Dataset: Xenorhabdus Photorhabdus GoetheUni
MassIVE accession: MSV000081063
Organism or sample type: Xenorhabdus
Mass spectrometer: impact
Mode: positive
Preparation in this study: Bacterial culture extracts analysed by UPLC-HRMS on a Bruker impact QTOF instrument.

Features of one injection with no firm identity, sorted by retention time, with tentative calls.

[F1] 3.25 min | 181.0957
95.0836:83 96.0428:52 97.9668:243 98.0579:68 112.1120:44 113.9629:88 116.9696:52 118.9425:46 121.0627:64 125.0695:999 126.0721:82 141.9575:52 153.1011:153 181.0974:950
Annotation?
Tentative composition C9H13N2O2+. A better scan would help confirm this. (p = 0.80).
Assigned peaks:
- 95.0836 C7H11+
- 96.0428 C5H6NO+
- 98.0579 C5H8NO+
- 121.0627 C8H9O+
- 125.0695 C6H9N2O+
- 153.1011 C8H13N2O+
- 181.0974 C9H13N2O2+ (precursor)

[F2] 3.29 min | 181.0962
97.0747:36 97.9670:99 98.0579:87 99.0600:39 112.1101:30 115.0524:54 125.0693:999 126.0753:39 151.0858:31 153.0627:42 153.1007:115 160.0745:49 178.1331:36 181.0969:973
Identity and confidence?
Tentative composition C9H13N2O2+. A better scan would help confirm this. (p = 0.80).
Assigned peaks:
- 98.0579 C5H8NO+
- 125.0693 C6H9N2O+
- 153.0627 C7H9N2O2+
- 153.1007 C8H13N2O+
- 181.0969 C9H13N2O2+ (precursor)

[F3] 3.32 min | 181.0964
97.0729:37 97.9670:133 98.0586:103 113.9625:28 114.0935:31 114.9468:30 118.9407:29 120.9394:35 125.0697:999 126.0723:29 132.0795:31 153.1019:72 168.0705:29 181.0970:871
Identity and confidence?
Tentative composition C9H13N2O2+. A better scan would help confirm this. (p = 0.79).
Assigned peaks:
- 98.0586 C5H8NO+
- 125.0697 C6H9N2O+
- 153.1019 C8H13N2O+
- 181.0970 C9H13N2O2+ (precursor)

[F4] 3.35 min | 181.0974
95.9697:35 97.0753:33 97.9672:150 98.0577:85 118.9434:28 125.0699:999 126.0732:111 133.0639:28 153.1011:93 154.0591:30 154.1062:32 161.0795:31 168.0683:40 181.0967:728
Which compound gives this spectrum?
Tentative composition C9H13N2O2+. A better scan would help confirm this. (p = 0.86).
Assigned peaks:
- 98.0577 C5H8NO+
- 125.0699 C6H9N2O+
- 153.1011 C8H13N2O+
- 181.0967 C9H13N2O2+ (precursor)

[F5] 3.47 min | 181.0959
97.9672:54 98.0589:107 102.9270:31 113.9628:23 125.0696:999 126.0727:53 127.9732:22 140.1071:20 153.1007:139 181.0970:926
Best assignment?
Tentative composition C9H13N2O2+. A better scan would help confirm this. (p = 0.89).
Assigned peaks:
- 98.0589 C5H8NO+
- 125.0696 C6H9N2O+
- 153.1007 C8H13N2O+
- 181.0970 C9H13N2O2+ (precursor)

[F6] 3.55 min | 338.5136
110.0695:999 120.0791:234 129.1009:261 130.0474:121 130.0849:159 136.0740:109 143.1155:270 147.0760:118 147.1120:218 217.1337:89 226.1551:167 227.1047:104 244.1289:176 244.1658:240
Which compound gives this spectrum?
Unassigned.

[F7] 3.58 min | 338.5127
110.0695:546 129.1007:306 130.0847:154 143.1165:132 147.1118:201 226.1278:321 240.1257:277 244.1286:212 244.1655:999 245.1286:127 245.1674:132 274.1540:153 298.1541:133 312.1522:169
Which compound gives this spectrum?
No confident match or formula.

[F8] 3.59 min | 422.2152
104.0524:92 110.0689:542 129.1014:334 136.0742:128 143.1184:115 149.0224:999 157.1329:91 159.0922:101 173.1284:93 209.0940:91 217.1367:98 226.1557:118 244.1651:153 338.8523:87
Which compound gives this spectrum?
Fragments with one fitting formula: 143.1184 C7H15N2O+.

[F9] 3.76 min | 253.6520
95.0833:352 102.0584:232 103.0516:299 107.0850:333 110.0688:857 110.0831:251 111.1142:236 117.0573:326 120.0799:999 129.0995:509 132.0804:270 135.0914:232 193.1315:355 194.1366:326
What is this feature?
Not annotated.

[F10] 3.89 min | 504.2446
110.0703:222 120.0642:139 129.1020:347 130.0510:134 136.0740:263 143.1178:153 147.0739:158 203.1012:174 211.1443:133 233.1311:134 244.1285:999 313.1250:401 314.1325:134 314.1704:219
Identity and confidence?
Likely formula C24H33N5O7 ([M+H]+, ion C24H34N5O7+). Likely class: Polypeptides. A better scan would help confirm this. (p = 0.89).
Assigned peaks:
- 110.0703 C5H8N3+
- 120.0642 C4H10NO3+
- 129.1020 C6H13N2O+
- 136.0740 C8H10NO+
- 143.1178 C7H15N2O+
- 147.0739 C5H11N2O3+
- 203.1012 C8H15N2O4+
- 233.1311 C18H17+
Candidates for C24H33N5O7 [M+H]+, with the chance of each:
- NC(=O)CCC(NC(=O)C1CCCN1C(=O)C(Cc1ccc(O)cc1)NC(=O)C1CCCN1)C(=O)O (in silico) (0.17)
- other (0.83)

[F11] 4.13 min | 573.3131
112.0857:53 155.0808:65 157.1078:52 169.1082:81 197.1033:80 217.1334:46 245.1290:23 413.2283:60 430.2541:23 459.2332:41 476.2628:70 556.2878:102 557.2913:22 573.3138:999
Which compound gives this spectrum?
Tentatively NC(N)=NCCCC(N)C(=O)NCC(=O)N1CCCC1C(=O)NC(Cc1ccccc1)C(=O)N1CCCC1C(=O)O or a related isomer (C27H40N8O6, [M+H]+). Likely class: Polypeptides. (p = 0.51).
Assigned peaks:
- 112.0857 C5H10N3+
- 155.0808 C7H11N2O2+
- 157.1078 C6H13N4O+
- 217.1334 C13H17N2O+
- 459.2332 C22H31N6O5+
- 556.2878 C27H38N7O6+
- 573.3138 C27H41N8O6+ (precursor)
Candidates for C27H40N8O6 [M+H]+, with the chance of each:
- NC(N)=NCCCC(N)C(=O)NCC(=O)N1CCCC1C(=O)NC(Cc1ccccc1)C(=O)N1CCCC1C(=O)O (0.13)
- other (0.87)

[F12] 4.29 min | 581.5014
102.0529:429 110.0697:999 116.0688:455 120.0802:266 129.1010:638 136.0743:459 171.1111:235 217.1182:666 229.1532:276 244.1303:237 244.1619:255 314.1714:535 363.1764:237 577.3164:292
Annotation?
Fragments with one fitting formula: 120.0802 C8H10N+, 116.0688 C5H10NO2+, 102.0529 C4H8NO2+.

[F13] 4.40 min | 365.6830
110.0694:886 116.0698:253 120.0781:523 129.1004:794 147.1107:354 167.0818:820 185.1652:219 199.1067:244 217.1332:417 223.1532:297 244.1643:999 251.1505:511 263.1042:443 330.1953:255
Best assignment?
Fragments with one fitting formula: 116.0698 C5H10NO2+.

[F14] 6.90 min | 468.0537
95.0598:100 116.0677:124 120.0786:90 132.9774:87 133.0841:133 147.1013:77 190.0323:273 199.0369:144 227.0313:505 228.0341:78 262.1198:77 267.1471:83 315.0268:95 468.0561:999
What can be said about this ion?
Fragments with one fitting formula: 116.0677 C5H10NO2+.

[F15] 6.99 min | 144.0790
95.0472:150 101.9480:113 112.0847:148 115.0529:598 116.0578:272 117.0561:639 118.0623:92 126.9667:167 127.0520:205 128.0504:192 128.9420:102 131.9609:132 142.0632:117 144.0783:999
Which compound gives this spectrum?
Tentative composition C10H10N+.
